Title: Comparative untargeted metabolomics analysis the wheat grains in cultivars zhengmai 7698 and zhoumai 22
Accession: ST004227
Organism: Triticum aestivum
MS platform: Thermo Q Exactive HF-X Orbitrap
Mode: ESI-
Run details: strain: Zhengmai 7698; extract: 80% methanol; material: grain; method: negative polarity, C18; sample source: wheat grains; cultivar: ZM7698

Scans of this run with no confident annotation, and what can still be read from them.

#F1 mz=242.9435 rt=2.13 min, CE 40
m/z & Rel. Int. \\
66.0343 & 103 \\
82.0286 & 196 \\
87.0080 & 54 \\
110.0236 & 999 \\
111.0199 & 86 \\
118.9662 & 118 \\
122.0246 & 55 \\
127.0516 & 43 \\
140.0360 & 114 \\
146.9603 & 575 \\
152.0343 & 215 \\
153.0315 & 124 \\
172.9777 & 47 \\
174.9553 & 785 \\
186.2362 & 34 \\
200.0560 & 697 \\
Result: Formula: undetermined. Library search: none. The spectrum may be mixed.

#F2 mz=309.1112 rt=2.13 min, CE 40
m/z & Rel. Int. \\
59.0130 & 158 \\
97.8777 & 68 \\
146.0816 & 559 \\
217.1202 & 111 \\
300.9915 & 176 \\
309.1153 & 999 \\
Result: Formula: undetermined. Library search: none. The spectrum may be mixed.

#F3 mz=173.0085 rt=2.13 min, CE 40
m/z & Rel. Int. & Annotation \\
67.0542 & 31 &  \\
85.0284 & 999 & C4H5O2- (C2O4 lost) \\
103.9203 & 21 &  \\
111.0077 & 417 & C5H3O3- (CH2O3 lost) \\
111.0456 & 21 &  \\
113.0233 & 96 &  \\
128.8773 & 29 &  \\
128.9634 & 34 &  \\
129.0184 & 318 & C5H5O4- (CO2 lost) \\
129.0550 & 29 &  \\
154.9465 & 93 &  \\
173.0086 & 59 & C6H5O6- (precursor) \\
Result: Likely Aconitic acid, O=C(O)C=C(CC(=O)O)C(=O)O (C6H6O6, [M-H]-). Likely class: Carboxylic acids and derivatives.
Structure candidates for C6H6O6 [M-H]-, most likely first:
- Aconitic acid, O=C(O)C=C(CC(=O)O)C(=O)O: 86%
- none of these: 14%

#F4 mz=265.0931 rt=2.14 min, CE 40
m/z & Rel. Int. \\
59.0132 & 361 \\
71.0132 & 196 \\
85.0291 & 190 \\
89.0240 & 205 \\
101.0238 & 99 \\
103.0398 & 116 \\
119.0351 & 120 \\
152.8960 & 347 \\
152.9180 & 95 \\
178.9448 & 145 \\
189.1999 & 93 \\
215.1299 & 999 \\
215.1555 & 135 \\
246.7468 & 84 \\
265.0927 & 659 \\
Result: Tentative composition C10H17O8-.

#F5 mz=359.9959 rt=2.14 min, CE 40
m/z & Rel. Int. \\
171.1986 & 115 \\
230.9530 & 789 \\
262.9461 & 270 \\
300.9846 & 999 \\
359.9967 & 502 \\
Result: Reads as inorganic or metal-containing ion.

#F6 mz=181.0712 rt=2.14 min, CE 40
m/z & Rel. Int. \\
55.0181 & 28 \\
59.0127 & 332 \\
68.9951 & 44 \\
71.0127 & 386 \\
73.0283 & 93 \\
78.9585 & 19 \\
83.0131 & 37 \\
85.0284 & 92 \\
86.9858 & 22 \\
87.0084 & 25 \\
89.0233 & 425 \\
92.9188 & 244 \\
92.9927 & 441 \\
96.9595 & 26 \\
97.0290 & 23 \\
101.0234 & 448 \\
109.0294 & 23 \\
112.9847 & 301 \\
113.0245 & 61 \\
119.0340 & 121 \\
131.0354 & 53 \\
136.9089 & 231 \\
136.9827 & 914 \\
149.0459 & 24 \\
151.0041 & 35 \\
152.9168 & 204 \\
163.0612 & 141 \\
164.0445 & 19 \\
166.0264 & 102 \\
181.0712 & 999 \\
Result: Composition C6H13O6-; not identified further.

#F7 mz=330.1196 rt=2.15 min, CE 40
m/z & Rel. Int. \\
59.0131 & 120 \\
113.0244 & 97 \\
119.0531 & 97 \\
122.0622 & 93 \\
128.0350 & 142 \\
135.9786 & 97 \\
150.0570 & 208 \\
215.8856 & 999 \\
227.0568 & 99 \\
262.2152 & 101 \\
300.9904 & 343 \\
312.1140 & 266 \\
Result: Composition C14H20NO8-; not identified further. A better scan would help confirm this. Much of the strong signal is not assigned to this ion.

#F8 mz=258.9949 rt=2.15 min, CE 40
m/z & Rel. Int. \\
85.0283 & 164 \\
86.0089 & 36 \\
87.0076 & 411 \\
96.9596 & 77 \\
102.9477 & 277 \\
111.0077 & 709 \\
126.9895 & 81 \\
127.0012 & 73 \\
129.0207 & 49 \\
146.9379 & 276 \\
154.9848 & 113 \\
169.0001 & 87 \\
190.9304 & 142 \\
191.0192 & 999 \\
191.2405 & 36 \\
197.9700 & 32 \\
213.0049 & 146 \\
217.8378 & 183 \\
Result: Formula: undetermined. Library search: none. The spectrum may be mixed.

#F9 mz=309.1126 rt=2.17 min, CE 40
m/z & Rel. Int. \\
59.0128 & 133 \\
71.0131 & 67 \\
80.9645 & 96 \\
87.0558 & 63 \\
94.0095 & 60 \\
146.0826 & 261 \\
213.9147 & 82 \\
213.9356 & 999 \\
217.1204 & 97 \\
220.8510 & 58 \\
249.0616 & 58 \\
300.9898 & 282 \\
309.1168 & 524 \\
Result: Formula: undetermined. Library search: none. The spectrum may be mixed.

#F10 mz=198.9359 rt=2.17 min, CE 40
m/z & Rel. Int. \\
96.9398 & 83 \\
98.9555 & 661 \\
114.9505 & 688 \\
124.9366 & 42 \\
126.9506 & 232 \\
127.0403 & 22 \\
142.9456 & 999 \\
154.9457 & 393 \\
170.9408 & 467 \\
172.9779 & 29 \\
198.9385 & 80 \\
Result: Reads as inorganic or metal-containing ion.

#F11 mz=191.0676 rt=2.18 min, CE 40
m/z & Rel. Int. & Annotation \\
57.0334 & 42 & C3H5O- \\
67.0178 & 21 &  \\
85.0284 & 214 & C4H5O2- \\
87.0076 & 373 & C3H3O3- \\
111.0077 & 999 & C5H3O3- (CH8N2O2 lost) \\
129.0183 & 71 & C5H5O4- (CH6N2O lost) \\
173.0085 & 38 &  \\
Result: Tentative composition C6H11N2O5-. The spectrum may be mixed.

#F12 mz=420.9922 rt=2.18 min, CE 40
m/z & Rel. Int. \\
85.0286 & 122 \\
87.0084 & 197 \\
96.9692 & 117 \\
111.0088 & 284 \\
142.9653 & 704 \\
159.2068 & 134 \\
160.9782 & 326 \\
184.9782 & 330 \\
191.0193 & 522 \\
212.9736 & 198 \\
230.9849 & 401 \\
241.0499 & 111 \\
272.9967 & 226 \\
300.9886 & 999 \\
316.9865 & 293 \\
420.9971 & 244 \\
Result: Formula: undetermined. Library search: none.

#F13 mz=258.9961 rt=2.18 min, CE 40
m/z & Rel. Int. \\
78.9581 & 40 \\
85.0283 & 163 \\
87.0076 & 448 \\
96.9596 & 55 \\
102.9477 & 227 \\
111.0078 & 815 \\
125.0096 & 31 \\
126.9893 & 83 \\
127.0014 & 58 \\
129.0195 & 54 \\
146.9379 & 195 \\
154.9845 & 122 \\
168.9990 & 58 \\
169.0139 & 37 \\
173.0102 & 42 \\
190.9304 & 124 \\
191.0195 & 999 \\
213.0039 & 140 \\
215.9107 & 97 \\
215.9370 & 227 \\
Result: Candidate ion formulas, none certain: C7H7N4O3S2- (47% of fragment height). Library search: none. The spectrum may be mixed.

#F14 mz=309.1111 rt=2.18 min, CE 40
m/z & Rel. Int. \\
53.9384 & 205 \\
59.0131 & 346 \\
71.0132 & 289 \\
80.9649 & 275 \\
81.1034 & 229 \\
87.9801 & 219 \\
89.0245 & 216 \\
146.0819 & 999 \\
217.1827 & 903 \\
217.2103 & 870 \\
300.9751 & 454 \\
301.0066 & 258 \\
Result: Formula: undetermined. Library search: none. The spectrum may be mixed.

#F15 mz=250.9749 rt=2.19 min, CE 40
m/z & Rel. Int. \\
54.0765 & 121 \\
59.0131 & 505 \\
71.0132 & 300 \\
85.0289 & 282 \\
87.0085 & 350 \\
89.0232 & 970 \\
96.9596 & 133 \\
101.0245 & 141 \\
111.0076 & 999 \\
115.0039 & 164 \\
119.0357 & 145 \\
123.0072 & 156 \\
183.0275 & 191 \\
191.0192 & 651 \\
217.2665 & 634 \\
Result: Formula: undetermined. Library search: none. The spectrum may be mixed.

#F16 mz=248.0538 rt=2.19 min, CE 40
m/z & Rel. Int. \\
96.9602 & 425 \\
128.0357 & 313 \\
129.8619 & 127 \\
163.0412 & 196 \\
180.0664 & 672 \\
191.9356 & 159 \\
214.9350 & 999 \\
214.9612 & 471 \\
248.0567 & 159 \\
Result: Reads as inorganic or metal-containing ion.
